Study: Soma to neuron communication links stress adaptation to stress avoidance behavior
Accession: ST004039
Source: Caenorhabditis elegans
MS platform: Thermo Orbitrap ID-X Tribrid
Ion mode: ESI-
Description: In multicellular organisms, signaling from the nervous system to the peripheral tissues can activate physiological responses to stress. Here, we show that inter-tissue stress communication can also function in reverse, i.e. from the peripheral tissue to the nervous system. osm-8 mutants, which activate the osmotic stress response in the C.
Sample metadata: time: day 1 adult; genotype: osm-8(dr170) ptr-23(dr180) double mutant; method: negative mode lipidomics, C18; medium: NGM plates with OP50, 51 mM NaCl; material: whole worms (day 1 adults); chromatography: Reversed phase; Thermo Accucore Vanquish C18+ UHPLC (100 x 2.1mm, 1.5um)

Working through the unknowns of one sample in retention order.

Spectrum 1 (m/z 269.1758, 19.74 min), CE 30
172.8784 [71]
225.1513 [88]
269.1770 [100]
The ion is C15H25O4-. This scan alone may not settle the call. The spectrum may be mixed.

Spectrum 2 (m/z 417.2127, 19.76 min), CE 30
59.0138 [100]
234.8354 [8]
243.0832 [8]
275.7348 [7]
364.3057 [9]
Ion formula probably C20H33O9-. The spectrum may be mixed.
Fragment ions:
  59.0138 C2H3O2-

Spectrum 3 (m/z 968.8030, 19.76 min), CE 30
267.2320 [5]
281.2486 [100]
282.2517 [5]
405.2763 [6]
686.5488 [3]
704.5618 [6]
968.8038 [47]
Tentatively CCCCCCC=CCCCCCCCCCC(=O)OC(COCCCCCCCCCCCCCCCCCC)COP(=O)(O)OCCNC(=O)CCCCCCCCCCCCCCC or a related isomer (C57H112NO8P, [M-H]-).
Possible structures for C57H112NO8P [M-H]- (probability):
  CCCCCCC=CCCCCCCCCCC(=O)OC(COCCCCCCCCCCCCCCCCCC)COP(=O)(O)OCCNC(=O)CCCCCCCCCCCCCCC: 40%
  CCCCCCCCCCCC=CCCCCC(=O)OC(COCCCCCCCCCCCCCCCC)COP(=O)(O)OCCNC(=O)CCCCCCCCCCCCCCCCC: 4%
  other: 56%
Fragment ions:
  968.8038 C57H111NO8P- precursor
  704.5618 C39H79NO7P-
  405.2763 C21H42O5P-
  281.2486 C18H33O2-
  267.2320 C17H31O2-

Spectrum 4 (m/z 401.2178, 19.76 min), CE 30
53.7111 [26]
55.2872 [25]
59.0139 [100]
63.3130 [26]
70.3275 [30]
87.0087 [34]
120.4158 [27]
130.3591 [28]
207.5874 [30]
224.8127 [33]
Ion formula probably C20H33O8-. Much of the strong signal is not assigned to this ion. The spectrum may be mixed.

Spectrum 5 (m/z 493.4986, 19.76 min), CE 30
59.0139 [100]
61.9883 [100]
Ion formula probably C33H65O2-.
Fragment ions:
  59.0139 C2H3O2-

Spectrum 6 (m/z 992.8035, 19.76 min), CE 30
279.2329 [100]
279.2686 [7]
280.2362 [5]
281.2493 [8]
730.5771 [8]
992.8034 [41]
C59H111NO8P-; most likely C59H112NO8P as [M-H]-. No structure assigned. Class: Glycerophospholipids.
Possible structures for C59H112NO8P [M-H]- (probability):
  CCCCCC=CCC=CCCCCCCCC(=O)OC(COC=CCCCCCCCCCCCCCCCC)COP(=O)(O)OCCNC(=O)CCCCCCCCCCCCCCCCC: 30%
  CCCCCC=CCC=CCCCCCCCC(=O)OC(COC=CCCCCCCCCCCCCCCCCCC)COP(=O)(O)OCCNC(=O)CCCCCCCCCCCCCCC: 4%
  other: 66%
Fragment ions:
  992.8034 C59H111NO8P- precursor
  730.5771 C41H81NO7P-
  281.2493 C18H33O2-
  279.2686 C19H35O-
  279.2329 C18H31O2-

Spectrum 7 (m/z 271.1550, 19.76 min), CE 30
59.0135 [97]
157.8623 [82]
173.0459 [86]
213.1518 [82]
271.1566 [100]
The ion is C14H23O5-. This scan alone may not settle the call. The spectrum may be mixed.
Fragment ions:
  271.1566 C14H23O5- precursor
  173.0459 C7H9O5-
  59.0135 C2H3O2-

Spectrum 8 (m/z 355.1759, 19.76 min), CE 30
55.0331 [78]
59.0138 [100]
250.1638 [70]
Ion formula probably C18H27O7-. This scan alone may not settle the call. The spectrum may be mixed.

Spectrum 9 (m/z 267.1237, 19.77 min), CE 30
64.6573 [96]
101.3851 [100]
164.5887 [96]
Ion formula probably C14H19O5-. This ion alone may not settle the call. The spectrum may be mixed.

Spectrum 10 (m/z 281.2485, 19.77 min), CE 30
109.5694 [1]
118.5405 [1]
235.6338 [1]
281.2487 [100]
Ion formula probably C18H33O2-. May be an in-source fragment.

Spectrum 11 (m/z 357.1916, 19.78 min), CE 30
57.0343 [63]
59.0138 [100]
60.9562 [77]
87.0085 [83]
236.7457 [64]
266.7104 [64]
The ion is C18H29O7-. This scan alone may not settle the call.
Fragment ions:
  87.0085 C3H3O3-
  59.0138 C2H3O2-
  57.0343 C3H5O-

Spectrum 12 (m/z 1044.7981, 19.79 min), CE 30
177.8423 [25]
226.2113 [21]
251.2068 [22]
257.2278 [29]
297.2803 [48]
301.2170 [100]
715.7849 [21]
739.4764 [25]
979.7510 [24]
C62H111NO9P-; most likely C62H112NO9P as [M-H]-. No structure assigned. Class: Glycerophospholipids. This scan alone may not settle the call.
Possible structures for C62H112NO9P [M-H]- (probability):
  CCC=CCC=CCC=CCC=CCC=CCCCC(=O)OCC(COP(=O)(O)OCCNC(=O)CCCCCCCCCCCCCCCCC)OC(=O)CCCCCCCCCCCCCCCCCC: 10%
  CCC=CCC=CCC=CCC=CCC=CCCCC(=O)OC(COC(=O)CCCCCCCCCCCCCCCCCC)COP(=O)(O)OCCNC(=O)CCCCCCCCCCCCCCCCC: 10%
  other: 80%
Fragment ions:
  979.7510 C61H104O7P-
  301.2170 C20H29O2-
  297.2803 C19H37O2-
  257.2278 C19H29-

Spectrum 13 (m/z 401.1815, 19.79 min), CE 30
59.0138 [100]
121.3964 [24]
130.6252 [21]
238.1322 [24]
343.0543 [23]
The ion is C19H29O9-. This scan alone may not settle the call. The spectrum may be mixed.
Fragment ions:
  59.0138 C2H3O2-

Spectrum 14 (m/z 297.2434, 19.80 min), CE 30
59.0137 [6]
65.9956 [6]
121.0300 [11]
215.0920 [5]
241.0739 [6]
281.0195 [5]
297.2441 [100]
Ion formula probably C18H33O3-.

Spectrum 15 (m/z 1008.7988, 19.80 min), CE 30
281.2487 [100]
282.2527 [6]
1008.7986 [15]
C59H111NO9P-; most likely C59H112NO9P as [M-H]-. No structure assigned.
Possible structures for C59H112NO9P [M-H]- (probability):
  CCCCCCCCC=CCCCCCCCC(=O)OCC(COP(=O)(O)OCCNC(=O)CCCCCCCCCCCCCCCCC)OC(=O)CCCCCCCC=CCCCCCCCC: 20%
  other: 80%
Fragment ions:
  1008.7986 C59H111NO9P- precursor
  281.2487 C18H33O2-

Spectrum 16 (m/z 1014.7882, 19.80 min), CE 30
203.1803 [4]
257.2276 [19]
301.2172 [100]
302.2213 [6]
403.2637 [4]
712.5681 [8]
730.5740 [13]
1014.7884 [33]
C59H110NNaO8P-; most likely C59H112NO8P as [M+Na-2H]-. No structure assigned. This ion alone may not settle the call.
Fragment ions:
  1014.7884 C59H110NNaO8P- precursor
  301.2172 C20H29O2-
  257.2276 C19H29-

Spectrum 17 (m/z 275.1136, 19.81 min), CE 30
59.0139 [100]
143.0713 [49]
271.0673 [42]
Ion formula probably C12H19O7-. The spectrum may be mixed.
Fragment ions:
  143.0713 C7H11O3-
  59.0139 C2H3O2-

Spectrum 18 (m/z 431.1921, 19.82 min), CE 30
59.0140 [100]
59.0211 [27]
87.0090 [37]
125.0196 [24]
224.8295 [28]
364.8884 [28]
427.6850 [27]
Ion formula probably C20H31O10-. This scan alone may not settle the call. The spectrum may be mixed.
Fragment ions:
  87.0090 C3H3O3-
  59.0140 C2H3O2-

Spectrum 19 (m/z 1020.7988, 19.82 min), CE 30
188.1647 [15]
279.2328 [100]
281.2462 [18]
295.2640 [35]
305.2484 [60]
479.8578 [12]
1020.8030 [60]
Tentatively CCC=CCC=CCC=CCCCCCCCCCC(=O)OC(COC(=O)CCCCCCCCCCCCCCCC)COP(=O)(O)OCCNC(=O)CCCCCCCCCCCCCCCCC or a related isomer (C60H112NO9P, [M-H]-).
Possible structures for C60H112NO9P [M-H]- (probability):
  CCC=CCC=CCC=CCCCCCCCCCC(=O)OC(COC(=O)CCCCCCCCCCCCCCCC)COP(=O)(O)OCCNC(=O)CCCCCCCCCCCCCCCCC: 16%
  CCCCCC=CCC=CCC=CCCCCCCC(=O)OCC(COP(=O)(O)OCCNC(=O)CCCCCCCCCCCCCCCCC)OC(=O)CCCCCCCCCCCCCCCC: 9%
  other: 75%
Fragment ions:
  1020.8030 C60H111NO9P- precursor
  305.2484 C20H33O2-
  295.2640 C19H35O2-
  279.2328 C18H31O2-
  188.1647 C10H22NO2-
